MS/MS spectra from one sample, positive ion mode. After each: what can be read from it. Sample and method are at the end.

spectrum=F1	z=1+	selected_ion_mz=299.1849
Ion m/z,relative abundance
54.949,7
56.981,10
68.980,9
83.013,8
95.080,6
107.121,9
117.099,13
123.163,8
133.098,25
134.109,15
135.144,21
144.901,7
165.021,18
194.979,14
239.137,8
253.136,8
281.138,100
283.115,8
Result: Not annotated. RT = 695 s

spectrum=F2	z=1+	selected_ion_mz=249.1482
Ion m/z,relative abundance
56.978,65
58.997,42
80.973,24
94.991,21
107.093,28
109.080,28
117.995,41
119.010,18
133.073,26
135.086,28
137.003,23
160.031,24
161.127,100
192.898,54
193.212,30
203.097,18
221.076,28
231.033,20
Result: Unassigned. RT = 695 s

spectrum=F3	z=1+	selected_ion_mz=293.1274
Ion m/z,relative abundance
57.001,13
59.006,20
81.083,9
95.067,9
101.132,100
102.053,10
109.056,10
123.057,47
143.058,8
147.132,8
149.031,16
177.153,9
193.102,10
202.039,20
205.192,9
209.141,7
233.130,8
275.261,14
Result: Not annotated. RT = 696 s

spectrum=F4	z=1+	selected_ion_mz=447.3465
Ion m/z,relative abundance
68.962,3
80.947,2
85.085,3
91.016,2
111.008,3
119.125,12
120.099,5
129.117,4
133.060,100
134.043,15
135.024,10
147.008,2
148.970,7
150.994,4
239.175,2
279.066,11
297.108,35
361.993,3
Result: Ion formula probably C28H47O4+. Much of the strong signal is not assigned to this ion. RT = 697 s

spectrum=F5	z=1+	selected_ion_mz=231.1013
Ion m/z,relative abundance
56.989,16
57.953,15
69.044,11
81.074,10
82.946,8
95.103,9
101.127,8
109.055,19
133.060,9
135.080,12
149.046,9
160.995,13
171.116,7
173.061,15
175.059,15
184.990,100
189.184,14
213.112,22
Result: Unknown. RT = 697 s

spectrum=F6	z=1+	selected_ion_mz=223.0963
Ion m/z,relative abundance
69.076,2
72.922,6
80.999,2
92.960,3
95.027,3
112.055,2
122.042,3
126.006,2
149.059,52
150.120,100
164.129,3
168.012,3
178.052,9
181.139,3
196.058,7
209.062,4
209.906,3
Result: Ion formula probably C12H15O4+. Much of the strong signal is not assigned to this ion. RT = 697 s

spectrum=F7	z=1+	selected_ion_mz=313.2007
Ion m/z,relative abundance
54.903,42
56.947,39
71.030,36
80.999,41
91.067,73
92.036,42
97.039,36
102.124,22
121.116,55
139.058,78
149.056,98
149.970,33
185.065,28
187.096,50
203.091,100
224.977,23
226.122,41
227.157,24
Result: Ion formula probably C17H29O5+. Another ion of the same compound would help confirm this. Much of the strong signal is not assigned to this ion. RT = 698 s

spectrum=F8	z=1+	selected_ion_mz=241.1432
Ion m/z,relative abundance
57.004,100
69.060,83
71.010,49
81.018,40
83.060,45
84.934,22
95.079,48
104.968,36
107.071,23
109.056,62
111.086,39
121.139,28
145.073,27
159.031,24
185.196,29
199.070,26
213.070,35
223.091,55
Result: Unassigned. RT = 698 s

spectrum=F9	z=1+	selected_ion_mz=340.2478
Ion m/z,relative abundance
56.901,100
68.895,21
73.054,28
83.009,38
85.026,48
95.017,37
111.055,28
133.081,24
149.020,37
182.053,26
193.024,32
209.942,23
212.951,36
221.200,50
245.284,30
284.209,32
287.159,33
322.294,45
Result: No annotation. RT = 699 s

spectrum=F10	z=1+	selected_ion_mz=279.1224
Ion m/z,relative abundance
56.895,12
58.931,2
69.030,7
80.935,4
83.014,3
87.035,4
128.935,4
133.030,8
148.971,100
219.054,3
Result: The ion is C15H19O5+. This scan alone may not settle the call. Much of the strong signal is not assigned to this ion. RT = 699 s

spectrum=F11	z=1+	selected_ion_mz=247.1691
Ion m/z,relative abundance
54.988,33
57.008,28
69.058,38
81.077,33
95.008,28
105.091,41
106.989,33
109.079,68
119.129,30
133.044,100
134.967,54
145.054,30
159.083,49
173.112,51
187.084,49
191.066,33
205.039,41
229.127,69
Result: Unknown. RT = 700 s

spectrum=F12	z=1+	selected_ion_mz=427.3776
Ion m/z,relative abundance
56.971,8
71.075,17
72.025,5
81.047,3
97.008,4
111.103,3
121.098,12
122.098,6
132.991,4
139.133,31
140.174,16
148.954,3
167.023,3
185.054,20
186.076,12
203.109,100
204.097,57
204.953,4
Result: Ion formula probably C26H51O4+. This scan alone may not settle the call. Much of the strong signal is not assigned to this ion. RT = 702 s

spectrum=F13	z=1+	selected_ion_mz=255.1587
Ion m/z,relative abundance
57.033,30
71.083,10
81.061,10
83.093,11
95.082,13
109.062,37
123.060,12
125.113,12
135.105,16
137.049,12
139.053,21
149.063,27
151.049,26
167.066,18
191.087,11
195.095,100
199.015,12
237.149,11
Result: Ion formula probably C14H23O4+. This scan alone may not settle the call. Much of the strong signal is not assigned to this ion. RT = 703 s

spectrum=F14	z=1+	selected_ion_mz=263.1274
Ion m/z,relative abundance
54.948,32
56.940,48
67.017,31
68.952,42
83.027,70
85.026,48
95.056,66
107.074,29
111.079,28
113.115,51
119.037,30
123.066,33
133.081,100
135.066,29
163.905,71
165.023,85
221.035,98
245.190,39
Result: Unknown. RT = 703 s

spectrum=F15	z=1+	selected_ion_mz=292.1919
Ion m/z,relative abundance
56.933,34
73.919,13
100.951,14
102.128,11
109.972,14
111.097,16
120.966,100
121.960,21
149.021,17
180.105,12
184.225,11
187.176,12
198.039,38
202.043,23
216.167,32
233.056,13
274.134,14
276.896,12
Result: Unassigned. RT = 704 s

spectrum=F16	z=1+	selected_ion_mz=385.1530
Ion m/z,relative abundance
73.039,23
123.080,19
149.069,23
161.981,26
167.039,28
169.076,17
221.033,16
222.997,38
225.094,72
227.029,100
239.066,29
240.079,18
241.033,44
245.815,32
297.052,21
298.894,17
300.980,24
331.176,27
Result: Not annotated. RT = 705 s

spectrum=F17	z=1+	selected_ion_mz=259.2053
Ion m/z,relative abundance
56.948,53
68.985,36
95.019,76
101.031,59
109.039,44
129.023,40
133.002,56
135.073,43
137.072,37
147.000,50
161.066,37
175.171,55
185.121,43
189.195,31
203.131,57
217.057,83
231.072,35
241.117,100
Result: No annotation. RT = 705 s

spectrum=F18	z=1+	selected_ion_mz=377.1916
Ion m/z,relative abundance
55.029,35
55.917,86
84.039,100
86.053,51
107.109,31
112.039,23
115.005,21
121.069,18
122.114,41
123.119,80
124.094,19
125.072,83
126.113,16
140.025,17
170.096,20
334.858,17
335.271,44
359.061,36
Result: Not annotated. RT = 705 s

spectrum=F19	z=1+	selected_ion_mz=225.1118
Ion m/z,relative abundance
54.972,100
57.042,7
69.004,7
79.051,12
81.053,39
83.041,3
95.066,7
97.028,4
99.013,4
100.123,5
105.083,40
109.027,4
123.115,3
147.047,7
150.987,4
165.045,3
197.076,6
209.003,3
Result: The ion is C12H17O4+. This scan alone may not settle the call. Much of the strong signal is not assigned to this ion. RT = 707 s

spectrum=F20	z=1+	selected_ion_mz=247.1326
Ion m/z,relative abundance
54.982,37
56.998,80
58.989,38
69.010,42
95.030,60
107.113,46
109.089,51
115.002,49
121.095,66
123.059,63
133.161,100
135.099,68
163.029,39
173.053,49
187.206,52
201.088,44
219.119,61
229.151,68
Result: No confident match or formula. RT = 707 s

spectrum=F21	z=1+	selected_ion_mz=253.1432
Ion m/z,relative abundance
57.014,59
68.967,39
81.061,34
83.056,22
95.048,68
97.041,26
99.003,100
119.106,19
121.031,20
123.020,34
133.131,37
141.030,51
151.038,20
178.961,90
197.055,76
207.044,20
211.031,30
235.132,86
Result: Ion formula probably C14H21O4+. Much of the strong signal is not assigned to this ion. RT = 710 s

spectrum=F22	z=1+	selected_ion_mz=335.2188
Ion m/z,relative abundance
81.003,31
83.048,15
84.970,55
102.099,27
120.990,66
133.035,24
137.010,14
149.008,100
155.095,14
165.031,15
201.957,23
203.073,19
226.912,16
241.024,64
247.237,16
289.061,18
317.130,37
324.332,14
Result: Unknown. RT = 710 s

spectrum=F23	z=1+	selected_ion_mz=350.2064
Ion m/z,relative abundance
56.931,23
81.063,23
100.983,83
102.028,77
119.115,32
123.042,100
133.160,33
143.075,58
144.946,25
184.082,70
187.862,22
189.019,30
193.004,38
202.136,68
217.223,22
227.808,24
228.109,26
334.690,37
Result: No confident match or formula. RT = 711 s

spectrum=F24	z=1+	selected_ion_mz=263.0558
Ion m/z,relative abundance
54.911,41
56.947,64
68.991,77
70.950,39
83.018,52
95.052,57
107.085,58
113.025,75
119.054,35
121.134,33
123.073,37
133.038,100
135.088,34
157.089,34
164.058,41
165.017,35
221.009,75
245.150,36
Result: Precursor loses C3H6 to 221.009. RT = 713 s

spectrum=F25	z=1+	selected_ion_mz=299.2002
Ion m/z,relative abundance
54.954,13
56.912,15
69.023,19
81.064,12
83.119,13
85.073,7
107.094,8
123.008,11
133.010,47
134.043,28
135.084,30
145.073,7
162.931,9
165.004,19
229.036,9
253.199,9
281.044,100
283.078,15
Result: Ion formula probably C20H27O2+. The call may need more than this one scan. Much of the strong signal is not assigned to this ion. RT = 714 s

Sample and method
Species: Homo sapiens
Mass spectrometer: Orbitrap Eclipse
Study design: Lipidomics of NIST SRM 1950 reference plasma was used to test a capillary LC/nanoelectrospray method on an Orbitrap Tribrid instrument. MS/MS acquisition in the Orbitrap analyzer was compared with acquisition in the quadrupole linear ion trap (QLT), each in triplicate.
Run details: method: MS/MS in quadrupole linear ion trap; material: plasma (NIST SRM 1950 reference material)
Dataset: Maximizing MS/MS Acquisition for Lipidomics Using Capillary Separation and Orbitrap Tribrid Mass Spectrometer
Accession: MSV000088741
